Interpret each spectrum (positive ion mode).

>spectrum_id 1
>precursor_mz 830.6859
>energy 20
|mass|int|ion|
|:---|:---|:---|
|109.0306|1006||
|111.1136|605||
|127.0311|534||
|127.0378|2061||
|145.0482|1152||
|145.0577|563||
|145.0912|422||
|149.1328|453|C11H17+|
|239.2277|1151||
|239.2424|5386||
|255.2118|774|C19H27+|
|257.2450|1366||
|383.2604|1331||
|383.2790|4036|C22H39O5+|
|384.2665|710||
|384.2846|992||
|395.3484|601||
|395.3618|1516||
|396.3667|422||
|401.2740|7578|C28H35NO+•|
|401.2898|10000|C22H41O6+|
|402.2897|3513|C29H38O+•|
|402.3167|526|C29H40N+|
|403.2917|829||
|687.6304|605|C45H83O4+|
|688.6298|4448||
|689.0423|631||
|689.6418|558|C45H85O4+|
END
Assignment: Best ion formula, uncertain: C51H92NO7+. Class: Steroids and steroid derivatives. Eluted at 6.0 min.

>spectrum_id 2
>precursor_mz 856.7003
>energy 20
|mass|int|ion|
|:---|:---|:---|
|109.1012|1001|C8H13+|
|127.0378|991||
|203.1658|850||
|255.2172|905||
|265.2534|2522|C18H33O+|
|266.9927|743||
|298.2650|699||
|305.2435|689||
|319.2746|740||
|355.2507|741||
|373.2643|1464||
|373.2758|2734||
|374.2791|1534|C24H38O3+•|
|375.2581|743||
|375.2798|797||
|391.2288|764|C26H31O3+|
|391.2834|9727|C24H39O4+|
|391.3067|2568|C21H43O6+|
|392.2773|1606||
|392.2903|3433|C24H40O4+•|
|395.3523|1738|C25H47O3+|
|395.3724|1060||
|409.2946|10000|C24H41O5+|
|410.2872|1249||
|427.3106|1727|C27H41NO3+•|
|427.3248|960||
|791.5670|980||
|821.6656|991|C53H89O6+ loss of H2O + NH3|
END
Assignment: Best ion formula, uncertain: C53H94NO7+. Eluted at 6.1 min.

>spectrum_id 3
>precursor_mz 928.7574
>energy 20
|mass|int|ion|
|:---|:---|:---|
|255.1662|4385||
|257.1817|1838||
|275.2033|2432||
|291.2000|3159|C21H25N+•|
|305.2005|3293|C18H27NO3+•|
|350.0380|1971||
|493.3794|2632|C29H51NO5+•|
|531.4208|2142||
|533.4081|1780||
|572.4454|2371|C36H60O5+•|
|573.4542|3005|C36H61O5+|
|574.4363|4211||
|598.4660|1742|C34H64NO7+|
|598.4994|1780|C39H66O4+•|
|599.4982|3389||
|600.4968|1914|C38H66NO4+|
|601.4993|2524||
|601.5281|9258||
|602.5146|8979|C38H68NO4+|
|603.5343|1775||
|604.5330|1780|C38H70NO4+|
|611.4703|2966|C39H63O5+|
|613.4799|10000|C39H65O5+|
|614.4786|2661|C38H64NO5+|
|616.4818|4824|C34H66NO8+|
|875.7222|2776|C53H97NO8+•|
|876.7021|2930|C56H94NO6+ loss of CH8O2|
|894.7029|2125||
END
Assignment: Best ion formula, uncertain: C57H102NO8+. This spectrum alone may not be enough to confirm it. Eluted at 6.0 min.

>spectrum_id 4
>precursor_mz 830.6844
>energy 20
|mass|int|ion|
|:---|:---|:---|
|109.0242|855||
|109.0974|323||
|125.1312|303||
|127.0385|2703|C6H7O3+|
|139.1488|404|C10H19+|
|145.0450|345||
|145.0539|482||
|239.2367|2646|C16H31O+|
|240.2462|449||
|255.1882|365||
|255.2027|302||
|257.2489|560|C16H33O2+|
|297.2581|423|C22H33+|
|383.2664|2244|C21H37NO5+•|
|383.2879|2585||
|384.2656|385||
|384.3022|420||
|395.3688|2128|C29H47+|
|396.3816|360||
|401.2714|2598||
|401.2884|10000|C22H41O6+|
|402.2747|868||
|402.2965|1738||
|403.2933|328||
|545.3895|322||
|687.6249|695|C45H83O4+|
|688.6278|2261|C44H82NO4+|
|689.6421|534|C45H85O4+|
END
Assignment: Best ion formula, uncertain: C51H92NO7+. Class: Steroids and steroid derivatives. Eluted at 6.0 min.

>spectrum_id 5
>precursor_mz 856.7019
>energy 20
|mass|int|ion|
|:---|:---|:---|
|117.0716|984||
|121.1011|1328|C9H13+|
|123.1275|883||
|127.0400|937|C6H7O3+|
|129.0425|613||
|135.1173|1281|C10H15+|
|149.1303|647||
|183.1105|586||
|245.2336|1004||
|247.2373|586||
|255.2083|620||
|265.2557|2042||
|323.2412|623|C16H35O6+|
|345.2758|720||
|349.2738|997|C22H37O3+|
|355.2548|849||
|373.2741|3877|C24H37O3+|
|374.2773|1537||
|391.2830|9419|C24H39O4+|
|392.2704|886||
|392.2985|2200|C20H42NO6+|
|395.3672|3152|C29H47+|
|396.3549|822||
|396.3838|707|C25H50NO2+|
|409.2968|10000|C24H41O5+|
|410.2980|1815||
|427.3004|5498|C31H39O+|
|428.3157|802|C27H42NO3+|
END
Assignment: Best ion formula, uncertain: C53H94NO7+. Class: Steroids and steroid derivatives. Eluted at 6.1 min.

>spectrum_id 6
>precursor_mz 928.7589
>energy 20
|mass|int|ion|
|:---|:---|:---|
|121.0982|3477||
|257.1903|4082|C18H25O+|
|275.1841|3245|C14H27O5+|
|275.1984|3064||
|293.3187|2496|C21H41+|
|319.2578|2542||
|525.8038|3640||
|531.4117|4785||
|532.4157|2905|C33H56O5+•|
|533.3996|4482||
|533.4321|3770||
|571.4554|3708|C33H63O7+|
|601.4919|3716||
|601.5242|10000||
|602.5032|2898|C34H68NO7+|
|603.5394|3008||
|611.4655|4431|C39H63O5+|
|612.4681|2240||
|613.4838|9238|C39H65O5+|
|614.4739|6577||
|614.4957|4165|C35H68NO7+|
|628.4861|2661||
|654.4680|2333||
|876.7325|3494|C53H98NO8+ loss of C4H4|
|877.7037|3220||
|893.7161|4749||
|895.7568|3381||
|928.7468|2822||
END
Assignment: Best ion formula, uncertain: C57H102NO8+. This spectrum alone may not be enough to confirm it. Eluted at 6.0 min.

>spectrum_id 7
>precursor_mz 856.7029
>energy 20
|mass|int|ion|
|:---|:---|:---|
|109.0297|687||
|121.0995|814||
|126.0498|1108||
|127.0377|728||
|149.1349|767||
|185.1307|641||
|219.1738|810|C15H23O+|
|245.2128|648|C14H29O3+|
|255.1897|1051||
|261.2209|2029|C18H29O+|
|265.2472|1912||
|265.2590|913||
|266.2609|621||
|279.2621|994||
|319.2698|677||
|323.2547|1425||
|323.2721|818|C24H35+|
|335.2406|1168|C17H35O6+|
|373.2631|2095|C23H35NO3+•|
|373.2842|2166||
|391.2844|10000|C24H39O4+|
|392.2826|3357||
|395.3734|4043||
|396.3766|921||
|409.2962|9160|C24H41O5+|
|410.3023|2379||
|427.2962|2759||
|428.3011|1108||
END
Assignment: Best ion formula, uncertain: C53H94NO7+. Eluted at 6.1 min.

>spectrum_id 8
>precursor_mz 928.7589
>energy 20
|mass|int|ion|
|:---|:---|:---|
|107.0811|2170||
|131.0820|4468||
|149.1329|2355|C11H17+|
|239.1856|2639||
|265.2534|3403|C18H33O+|
|275.2023|3159|C18H27O2+|
|339.2813|2744||
|517.3762|1830||
|531.3902|1852|C29H55O8+|
|531.4135|1864||
|533.4158|3533||
|596.4681|2128|C38H62NO4+|
|598.4970|3105|C39H66O4+•|
|599.5049|2468|C39H67O4+|
|601.4890|3706||
|601.5236|10000||
|602.5435|3223|C43H70O+•|
|612.4587|5044||
|613.4780|9404||
|614.4785|3213||
|630.4856|2489|C39H66O6+•|
|875.7175|3979|C57H95O6+ loss of 2 H2O + NH3|
|876.7197|6211|C57H96O6+•|
|892.6977|4106||
|893.6891|2021||
|894.7229|4319|C56H96NO7+ loss of CH6O|
|895.7441|3696||
|928.7456|4504||
END
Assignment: Best ion formula, uncertain: C57H102NO8+. This spectrum alone may not be enough to confirm it. Eluted at 6.0 min.

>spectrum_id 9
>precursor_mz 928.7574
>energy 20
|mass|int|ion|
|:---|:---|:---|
|131.0879|953||
|149.1286|950||
|257.1880|1320||
|263.2328|1497||
|273.1879|998||
|275.1934|1230||
|293.1749|998|C17H25O4+|
|340.2593|976||
|351.2568|2749|C24H33NO+•|
|367.2391|1219||
|492.3900|972|C26H54NO7+|
|531.4042|2029|C33H55O5+|
|555.4512|1118||
|576.4600|976||
|599.5042|1530|C39H67O4+|
|601.5084|10000|C38H67NO4+•|
|602.5204|3875||
|603.5413|1409||
|611.4615|1936||
|612.4664|1830|C38H62NO5+|
|613.4772|5078||
|629.4808|1819|C39H65O6+|
|630.4778|1298||
|843.5813|3010||
|875.7031|1187||
|893.7422|1097|C57H99NO6+•|
|894.7297|1940|C57H98O7+•|
|895.7160|1464||
END
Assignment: Best ion formula, uncertain: C57H102NO8+. Eluted at 6.0 min.

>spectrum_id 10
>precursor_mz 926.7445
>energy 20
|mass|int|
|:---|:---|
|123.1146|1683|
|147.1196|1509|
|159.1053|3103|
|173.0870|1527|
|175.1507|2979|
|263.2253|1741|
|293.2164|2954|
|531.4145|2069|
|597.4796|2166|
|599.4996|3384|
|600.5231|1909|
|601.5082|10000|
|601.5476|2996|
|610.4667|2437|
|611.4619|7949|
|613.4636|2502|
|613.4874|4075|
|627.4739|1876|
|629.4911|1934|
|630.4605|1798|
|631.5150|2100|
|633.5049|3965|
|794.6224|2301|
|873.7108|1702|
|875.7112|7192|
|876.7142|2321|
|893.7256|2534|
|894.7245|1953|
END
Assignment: Losses from the precursor: CH4O to 894.7245. No formula scored well. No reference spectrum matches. Eluted at 6.1 min.

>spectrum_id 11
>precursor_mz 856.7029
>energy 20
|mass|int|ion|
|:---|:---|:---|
|109.0283|635|C6H5O2+|
|109.0952|1193||
|123.0420|604||
|165.1674|660||
|179.1026|650||
|205.1875|809||
|247.2474|645||
|253.2294|589||
|255.1993|573||
|265.2451|1089||
|266.2526|829||
|297.2476|819||
|305.2455|614|C20H33O2+|
|323.2520|656||
|325.2689|620||
|349.2740|599|C22H37O3+|
|355.2628|650|C24H35O2+|
|373.2554|1490||
|373.2703|3987||
|391.2843|10000|C24H39O4+|
|392.2755|931||
|392.2952|1126|C27H38NO+|
|395.3685|2250|C29H47+|
|409.2920|5742||
|409.3053|2286||
|410.2883|1232|C23H40NO5+|
|410.3157|675||
|427.2943|5601|C23H41NO6+•|
END
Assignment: Best ion formula, uncertain: C53H94NO7+. This scan alone may not settle the call. Eluted at 6.1 min.

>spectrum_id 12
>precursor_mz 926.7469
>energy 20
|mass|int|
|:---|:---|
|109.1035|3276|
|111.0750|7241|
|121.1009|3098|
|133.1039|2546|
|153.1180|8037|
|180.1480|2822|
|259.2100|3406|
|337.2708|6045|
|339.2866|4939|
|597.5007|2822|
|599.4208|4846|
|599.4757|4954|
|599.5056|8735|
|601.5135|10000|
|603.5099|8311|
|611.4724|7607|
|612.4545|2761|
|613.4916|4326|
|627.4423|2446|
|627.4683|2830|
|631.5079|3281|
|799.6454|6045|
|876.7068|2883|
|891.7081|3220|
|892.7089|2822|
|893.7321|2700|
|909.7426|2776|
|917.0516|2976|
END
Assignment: Losses from the precursor: H2O + NH3 to 891.7081. Small ions: 121.1009 C9H13+. No formula scored well. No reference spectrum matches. Eluted at 6.1 min.

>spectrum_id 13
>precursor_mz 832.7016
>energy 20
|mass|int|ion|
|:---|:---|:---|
|109.0281|436|C6H5O2+|
|111.1149|279||
|123.1179|308||
|127.0367|1592||
|127.0468|367||
|145.0488|883|C6H9O4+|
|151.1510|306||
|189.1692|371||
|215.1822|279||
|221.2212|575||
|229.1945|393||
|239.2177|1560||
|239.2359|3555|C16H31O+|
|240.2379|528||
|241.2187|1205||
|257.2495|281||
|301.2873|752|C22H37+|
|365.2668|420|C22H37O4+|
|383.2692|1943|C21H37NO5+•|
|383.2903|1969||
|383.3055|732||
|384.2856|463||
|397.3857|2517|C29H49+|
|398.3756|273||
|401.2907|10000|C22H41O6+|
|402.2942|2659||
|403.3057|299||
|798.6888|414||
END
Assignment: Ion C51H94NO7+, likely [M+NH4]+ of C51H90O7; structure open. Class: Steroids and steroid derivatives. This scan alone may not settle the call. Eluted at 6.1 min.
Candidates for C51H90O7 [M+NH4]+, with the chance of each: CCC(CCC(C)C1CCC2C3CC=C4CC(OC5OC(COC(=O)CCCCCCCCCCCCC(C)C)C(O)C(O)C5O)CCC4(C)C3CCC12C)C(C)C (0.05); CCCCCCCCCCCCCCCC(=O)OC1C(OC2CCC3(C)C(=CCC4C3CCC3(C)C(C(C)CCC(CC)C(C)C)CCC43)C2)OC(CO)C(O)C1O (0.05); CCCCCCCCCCCCCCCC(=O)OC1C(CO)OC(OC2CCC3(C)C(=CCC4C3CCC3(C)C(C(C)CCC(CC)C(C)C)CCC43)C2)C(O)C1O (0.03); something else (0.87)

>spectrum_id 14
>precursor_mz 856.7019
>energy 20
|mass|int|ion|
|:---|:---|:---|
|107.0916|924||
|121.0695|903||
|127.0319|766||
|135.1142|884||
|172.0712|806||
|255.2146|1146||
|263.2271|1050||
|283.2735|1272||
|291.1777|743||
|305.2437|743||
|323.2606|852||
|337.2683|1434||
|345.2850|1050||
|373.2730|4448|C24H37O3+|
|391.2811|9287||
|391.2980|2651|C28H39O+|
|392.2941|1820|C27H38NO+|
|393.2907|940||
|395.3388|1608||
|395.3626|4485||
|395.3890|898|C26H51O2+|
|409.2918|10000|C31H37+|
|410.2973|1846||
|427.3006|2427|C31H39O+|
|427.3190|2462|C28H43O3+|
|428.3051|1122||
|786.5873|845||
|856.6971|1611|C53H94NO7+ (precursor)|
END
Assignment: Best ion formula, uncertain: C53H94NO7+. Eluted at 6.1 min.
Candidates for C53H90O7 [M+NH4]+, with the chance of each: CCCCCCCCCC=CCCCCCCCC(=O)OCC1OC(OC2CCC3(C)C(=CCC4C3CCC3(C)C(C(C)C=CC(C)C(C)C)CCC43)C2)C(O)C(O)C1O (0.07); Isofucosterol 3-O-[6-O-(9-Octadecenoyl)-b-glucopyranoside], CC=C(CCC(C)C1CCC2C3CC=C4CC(OC5OC(COC(=O)CCCCCCCC=CCCCCCCCC)C(O)C(O)C5O)CCC4(C)C3CCC12C)C(C)C (0.07); CCCCCC=CCC=CCCCCCCCC(=O)OCC1OC(OC2CCC3(C)C(=CCC4C3CCC3(C)C(C(C)CCC(CC)C(C)C)CCC43)C2)C(O)C(O)C1O (0.05); CCCCCCC=CCC=CCCCCCCCC(=O)OCC1OC(OC2CCC3(C)C(=CCC4C3CCC3(C)C(C(C)CCC(C)C(C)C)CCC43)C2)C(O)C(O)C1O (0.04); CCCCCCC=CCC=CCCCCCCC(=O)OCC1OC(OC2CCC3(C)C(=CCC4C3CCC3(C)C(C(C)CCC(CC)C(C)C)CCC43)C2)C(O)C(O)C1O (0.04); something else (0.73)

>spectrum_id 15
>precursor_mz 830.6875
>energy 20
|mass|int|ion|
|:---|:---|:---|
|109.0283|1328|C6H5O2+|
|109.1014|748|C8H13+|
|123.1163|459|C9H15+|
|127.0256|1359||
|127.0377|1971||
|145.0504|900|C6H9O4+|
|161.1352|962||
|239.2359|3928|C16H31O+|
|257.2509|444||
|258.2475|559||
|366.2671|297||
|383.2787|4006|C22H39O5+|
|384.2658|843||
|384.2810|794||
|395.3420|1028||
|395.3721|1821||
|396.3650|551|C28H46N+|
|397.3780|328||
|401.2867|10000|C29H37O+|
|402.2789|745|C28H36NO+|
|402.2987|1116|C25H40NO3+|
|403.3022|991|C29H39O+|
|410.4071|310||
|687.5950|1036|C44H79O5+|
|687.6285|458|C45H83O4+|
|688.6236|2369|C44H82NO4+|
|689.6274|607||
|815.5996|280||
END
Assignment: Ion formula C51H92NO7+; adduct and structure open. This scan alone may not settle the call. Eluted at 6.1 min.

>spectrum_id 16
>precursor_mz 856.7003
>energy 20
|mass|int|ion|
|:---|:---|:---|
|109.1021|842|C8H13+|
|121.1041|790||
|175.1430|1030||
|184.0798|884||
|187.1485|1133|C14H19+|
|237.1842|749|C15H25O2+|
|255.2106|1040|C19H27+|
|256.2050|1362|C18H26N+|
|265.2432|5293||
|266.2397|2267||
|307.2554|822||
|349.2643|790||
|355.2494|1050|C20H35O5+|
|355.2659|793||
|373.2728|5664|C24H37O3+|
|373.2851|2026||
|374.2747|1804||
|391.2773|8384||
|392.2791|2859||
|392.3051|1664|C28H40O+•|
|395.3672|4753|C29H47+|
|396.3767|957||
|409.2760|2976||
|409.2921|10000|C24H41O5+|
|410.2897|894|C23H40NO5+|
|427.2927|1744|C23H41NO6+•|
|427.3061|3157|C24H43O6+|
|428.3028|1050|C23H42NO6+|
END
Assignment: Best ion formula, uncertain: C53H94NO7+. Eluted at 6.1 min.

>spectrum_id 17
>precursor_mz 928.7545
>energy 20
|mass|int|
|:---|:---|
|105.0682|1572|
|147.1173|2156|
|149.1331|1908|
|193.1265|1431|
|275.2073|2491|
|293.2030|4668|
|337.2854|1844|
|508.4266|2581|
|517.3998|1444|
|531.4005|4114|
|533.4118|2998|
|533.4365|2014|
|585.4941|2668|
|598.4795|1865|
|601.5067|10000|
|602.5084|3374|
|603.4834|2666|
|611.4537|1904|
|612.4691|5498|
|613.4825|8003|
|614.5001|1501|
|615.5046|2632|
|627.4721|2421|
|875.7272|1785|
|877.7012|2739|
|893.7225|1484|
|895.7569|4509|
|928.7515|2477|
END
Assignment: Losses from the precursor: H2O + NH3 to 893.7225. Small ions: 149.1331 C11H17+, 147.1173 C11H15+. No formula scored well. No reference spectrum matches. Eluted at 6.1 min.

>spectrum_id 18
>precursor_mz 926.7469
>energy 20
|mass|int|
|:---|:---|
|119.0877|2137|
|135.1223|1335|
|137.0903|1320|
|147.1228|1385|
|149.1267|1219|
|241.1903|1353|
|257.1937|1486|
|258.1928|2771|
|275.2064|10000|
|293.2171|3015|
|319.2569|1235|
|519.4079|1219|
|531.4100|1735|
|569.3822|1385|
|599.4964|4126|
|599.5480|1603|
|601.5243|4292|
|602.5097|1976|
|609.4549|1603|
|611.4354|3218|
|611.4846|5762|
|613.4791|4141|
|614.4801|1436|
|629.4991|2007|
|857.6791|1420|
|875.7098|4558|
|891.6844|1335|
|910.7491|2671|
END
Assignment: Best ion formula, uncertain: C57H100NO8+. This spectrum alone may not be enough to confirm it. Eluted at 6.1 min.

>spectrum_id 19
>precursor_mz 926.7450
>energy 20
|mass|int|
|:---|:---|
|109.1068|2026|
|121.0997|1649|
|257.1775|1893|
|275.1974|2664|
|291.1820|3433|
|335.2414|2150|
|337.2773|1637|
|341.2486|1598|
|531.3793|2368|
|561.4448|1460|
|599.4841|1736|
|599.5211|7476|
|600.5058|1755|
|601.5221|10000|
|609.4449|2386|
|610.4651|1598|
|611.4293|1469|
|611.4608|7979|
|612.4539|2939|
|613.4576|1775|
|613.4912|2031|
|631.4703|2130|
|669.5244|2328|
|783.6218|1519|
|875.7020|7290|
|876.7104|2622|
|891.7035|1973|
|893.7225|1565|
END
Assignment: No formula scored well. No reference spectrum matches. Eluted at 6.1 min.

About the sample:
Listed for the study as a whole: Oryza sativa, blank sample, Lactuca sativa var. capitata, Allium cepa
Mass spectrometer: Waters Xevo G2 Q-Tof
This injection: organism: Cucurbita maxima; tissue: fruit storage parenchyma(fruit flesh)
Dataset: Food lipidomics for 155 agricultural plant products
